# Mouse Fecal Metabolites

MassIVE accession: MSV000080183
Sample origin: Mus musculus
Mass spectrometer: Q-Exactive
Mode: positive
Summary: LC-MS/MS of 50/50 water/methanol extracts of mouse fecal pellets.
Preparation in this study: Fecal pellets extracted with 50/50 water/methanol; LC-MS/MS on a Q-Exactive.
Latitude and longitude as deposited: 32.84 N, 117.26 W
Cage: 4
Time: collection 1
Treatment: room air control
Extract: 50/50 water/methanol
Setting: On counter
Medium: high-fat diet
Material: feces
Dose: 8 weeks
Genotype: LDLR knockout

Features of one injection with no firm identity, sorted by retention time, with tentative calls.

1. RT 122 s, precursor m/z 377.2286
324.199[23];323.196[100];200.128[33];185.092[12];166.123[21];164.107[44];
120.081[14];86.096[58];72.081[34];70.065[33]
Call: Likely formula C17H32N2O7 ([M+H]+, ion C17H33N2O7+). Confidence 0.88.
Peaks: 70.065: C4H8N+; 72.081: C4H10N+; 86.096: C5H12N+; 120.081: C8H10N+; 164.107: C10H14NO+; 166.123: C10H16NO+; 185.092: C8H13N2O3+; 200.128: C10H18NO3+; 323.196: C17H27N2O4+

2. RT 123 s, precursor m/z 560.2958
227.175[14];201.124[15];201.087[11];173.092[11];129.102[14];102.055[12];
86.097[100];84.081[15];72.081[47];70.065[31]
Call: Likely formula C24H41N5O10 ([M+H]+, ion C24H42N5O10+). This scan alone may not settle the call. Confidence 0.85.
Peaks: 70.065: C4H8N+; 72.081: C4H10N+; 84.081: C5H10N+; 86.097: C5H12N+; 102.055: C4H8NO2+; 129.102: C6H13N2O+; 173.092: C7H13N2O3+; 201.087: C8H13N2O4+; 201.124: C9H17N2O3+; 227.175: C12H23N2O2+
Candidates for C24H41N5O10 [M+H]+, with the chance of each: CCC(C)C(NC(=O)C(CCC(=O)O)NC(=O)C(N)C(C)O)C(=O)N1CCCC1C(=O)NC(C(=O)O)C(C)O (in silico) (0.10); CC(C)CC(NC(=O)C(CCC(=O)O)NC(=O)C(N)C(C)O)C(=O)N1CCCC1C(=O)NC(C(=O)O)C(C)O (in silico) (0.06); none of these (0.84)

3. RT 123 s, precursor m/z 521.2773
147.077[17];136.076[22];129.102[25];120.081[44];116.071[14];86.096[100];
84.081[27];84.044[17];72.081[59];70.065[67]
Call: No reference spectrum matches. No formula scored well. Low-mass fragments fit 120.081 C8H10N+, 116.071 C5H10NO2+, 86.096 C5H12N+, 84.081 C5H10N+, 84.044 C4H6NO+, 72.081 C4H10N+, 70.065 C4H8N+.

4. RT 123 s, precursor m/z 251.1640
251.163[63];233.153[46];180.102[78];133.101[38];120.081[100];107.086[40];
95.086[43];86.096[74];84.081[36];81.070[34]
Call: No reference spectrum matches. No formula scored well. Neutral losses: H2O to 233.153. Low-mass fragments fit 133.101 C10H13+, 107.086 C8H11+, 95.086 C7H11+, 86.096 C5H12N+, 84.081 C5H10N+, 81.070 C6H9+.

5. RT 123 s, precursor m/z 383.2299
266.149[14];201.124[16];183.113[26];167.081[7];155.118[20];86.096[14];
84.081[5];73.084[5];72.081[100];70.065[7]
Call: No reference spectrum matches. No formula scored well. Low-mass fragments fit 86.096 C5H12N+, 72.081 C4H10N+, 70.065 C4H8N+.

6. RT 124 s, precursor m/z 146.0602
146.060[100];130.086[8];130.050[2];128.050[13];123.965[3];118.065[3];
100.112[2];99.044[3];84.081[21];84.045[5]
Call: Ion formula probably C9H8NO+.

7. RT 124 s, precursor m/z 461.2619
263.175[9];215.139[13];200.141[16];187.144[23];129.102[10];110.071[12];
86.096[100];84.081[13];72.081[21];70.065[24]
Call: Likely formula C20H36N4O8 ([M+H]+, ion C20H37N4O8+). This scan alone may not settle the call. Confidence 0.89.
Peaks: 70.065: C4H8N+; 72.081: C4H10N+; 84.081: C5H10N+; 86.096: C5H12N+; 110.071: C5H8N3+; 129.102: C6H13N2O+; 187.144: C9H19N2O2+; 215.139: C10H19N2O3+; 263.175: C15H23N2O2+

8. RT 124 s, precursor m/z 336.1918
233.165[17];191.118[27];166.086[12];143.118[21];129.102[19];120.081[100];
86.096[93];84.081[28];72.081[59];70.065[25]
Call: Tentatively Gly-Leu-Phe, CC(C)CC(NC(=O)CN)C(=O)NC(Cc1ccccc1)C(=O)O or a related isomer (C17H25N3O4, [M+H]+). Confidence 0.51.
Peaks: 70.065: C4H8N+; 72.081: C4H10N+; 84.081: C5H10N+; 86.096: C5H12N+; 120.081: C8H10N+; 129.102: C6H13N2O+; 143.118: C7H15N2O+; 166.086: C9H12NO2+; 191.118: C11H15N2O+; 233.165: C14H21N2O+
Candidates for C17H25N3O4 [M+H]+, with the chance of each: Gly-Leu-Phe, CC(C)CC(NC(=O)CN)C(=O)NC(Cc1ccccc1)C(=O)O (0.11); Leu-Gly-Phe, CC(C)CC(N)C(=O)NCC(=O)NC(Cc1ccccc1)C(=O)O (0.05); none of these (0.84)

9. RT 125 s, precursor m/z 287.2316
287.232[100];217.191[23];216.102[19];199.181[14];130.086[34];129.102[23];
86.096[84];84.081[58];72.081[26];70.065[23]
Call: Likely formula C15H30N2O3 ([M+H]+, ion C15H31N2O3+). Confidence 0.82.
Peaks: 70.065: C4H8N+; 72.081: C4H10N+; 84.081: C5H10N+; 86.096: C5H12N+; 129.102: C6H13N2O+; 130.086: C6H12NO2+; 199.181: C11H23N2O+; 217.191: C11H25N2O2+; 287.232: C15H31N2O3+ precursor

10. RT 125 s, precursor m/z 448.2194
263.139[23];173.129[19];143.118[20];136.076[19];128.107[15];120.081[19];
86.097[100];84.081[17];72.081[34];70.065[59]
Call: Ion formula probably C21H30N5O6+. Confidence 0.56.
Peaks: 70.065: C4H8N+; 72.081: C4H10N+; 84.081: C5H10N+; 86.097: C5H12N+; 120.081: C8H10N+; 128.107: C7H14NO+; 136.076: C8H10NO+; 143.118: C7H15N2O+; 173.129: C8H17N2O2+; 263.139: C14H19N2O3+

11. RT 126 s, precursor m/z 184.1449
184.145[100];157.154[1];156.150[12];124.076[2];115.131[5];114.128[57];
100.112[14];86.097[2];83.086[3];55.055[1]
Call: Likely formula C9H17N3O ([M+H]+, ion C9H18N3O+). Confidence 0.88.
Peaks: 83.086: C6H11+; 100.112: C6H14N+; 114.128: C7H16N+; 156.150: C8H18N3+; 184.145: C9H18N3O+ precursor
Candidates for C9H17N3O [M+H]+, with the chance of each: CCCCCC1C(=O)N=C(N)N1C (in silico) (0.16); none of these (0.84)

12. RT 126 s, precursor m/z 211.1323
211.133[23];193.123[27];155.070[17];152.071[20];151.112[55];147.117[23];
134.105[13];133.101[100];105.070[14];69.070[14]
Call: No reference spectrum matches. No formula scored well. Neutral losses: H2O to 193.123, C4H8 to 155.070, C2H4O2 to 151.112, CH2O2 + H2O to 147.117. Low-mass fragments fit 147.117 C11H15+, 133.101 C10H13+, 105.070 C8H9+, 69.070 C5H9+.

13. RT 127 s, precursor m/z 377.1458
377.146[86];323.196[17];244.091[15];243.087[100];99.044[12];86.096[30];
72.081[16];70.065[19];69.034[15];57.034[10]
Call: [M+H]+ of C17H20N4O6, probably Riboflavin, Cc1cc2nc3c(=O)[nH]c(=O)nc-3n(CC(O)C(O)C(O)CO)c2cc1C. Confidence 0.82.
Peaks: 57.034: C3H5O+; 69.034: C4H5O+; 70.065: C4H8N+; 72.081: C4H10N+; 86.096: C5H12N+; 99.044: C5H7O2+; 377.146: C17H21N4O6+ precursor
Candidates for C17H20N4O6 [M+H]+, with the chance of each: Riboflavin, Cc1cc2nc3c(=O)[nH]c(=O)nc-3n(CC(O)C(O)C(O)CO)c2cc1C (0.82); Cc1cc2nc3[nH]c(=O)n(CC(O)C(O)C(O)CO)c(=O)c3nc2cc1C (0.04); none of these (0.14)

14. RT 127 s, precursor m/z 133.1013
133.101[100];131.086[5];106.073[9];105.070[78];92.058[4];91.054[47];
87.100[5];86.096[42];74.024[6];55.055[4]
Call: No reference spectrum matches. No formula scored well. Neutral losses: C2H4 to 105.070, C3H6 to 91.054. Low-mass fragments fit 131.086 C10H11+, 105.070 C8H9+, 91.054 C7H7+, 55.055 C4H7+.

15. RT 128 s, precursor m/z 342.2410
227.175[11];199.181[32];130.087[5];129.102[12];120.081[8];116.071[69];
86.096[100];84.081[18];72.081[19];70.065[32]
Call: Tentatively Ile-Ile-Pro, CCC(C)C(N)C(=O)NC(C(=O)N1CCCC1C(=O)O)C(C)CC or a related isomer (C17H31N3O4, [M+H]+). Confidence 0.52.
Peaks: 70.065: C4H8N+; 72.081: C4H10N+; 84.081: C5H10N+; 86.096: C5H12N+; 116.071: C5H10NO2+; 120.081: C8H10N+; 129.102: C6H13N2O+; 130.087: C6H12NO2+; 199.181: C11H23N2O+; 227.175: C12H23N2O2+
Candidates for C17H31N3O4 [M+H]+, with the chance of each: Ile-Ile-Pro, CCC(C)C(N)C(=O)NC(C(=O)N1CCCC1C(=O)O)C(C)CC (0.25); Ile-Leu-Pro, CCC(C)C(N)C(=O)NC(CC(C)C)C(=O)N1CCCC1C(=O)O (0.08); Leu-Ile-Pro, CCC(C)C(NC(=O)C(N)CC(C)C)C(=O)N1CCCC1C(=O)O (0.05); Leu-Leu-Pro, CC(C)CC(N)C(=O)NC(CC(C)C)C(=O)N1CCCC1C(=O)O (0.05); none of these (0.57)
